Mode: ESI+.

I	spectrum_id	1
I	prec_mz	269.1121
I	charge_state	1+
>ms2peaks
60.0449 / 484 = C2H6NO+
70.0655 / 552 = C4H8N+
84.0810 / 537 = C5H10N+
110.0715 / 787
116.0709 / 309 = C5H10NO2+
122.0603 / 212 = C7H8NO+
127.0870 / 203 = C6H11N2O+
136.0762 / 512 = C8H10NO+
137.0463 / 902
142.9484 / 178
152.0570 / 915
153.0411 / 237
155.0817 / 209 = C7H11N2O2+
165.0549 / 424 = C9H9O3+
182.0817 / 617 = C9H12NO3+ (CH6NNaO2 lost)
211.1081 / 707 = C10H15N2O3+ (H3NaO2 lost)
223.1075 / 309
225.1233 / 196
252.1228 / 232
253.1184 / 292
253.1549 / 583
269.1125 / 999 = C10H18N2NaO5+ precursor
//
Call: Best ion formula, uncertain: C10H18N2NaO5+. This ion alone may not settle the call. Confidence 0.72. Retention time: 0.4 min.

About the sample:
Organism: Homo sapiens
Instrument: Q Exactive
Method: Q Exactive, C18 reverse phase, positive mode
Treatment: omnivore diet
Material: feces
Extract: methanol-water (1:1)
Material form: aqueous
Data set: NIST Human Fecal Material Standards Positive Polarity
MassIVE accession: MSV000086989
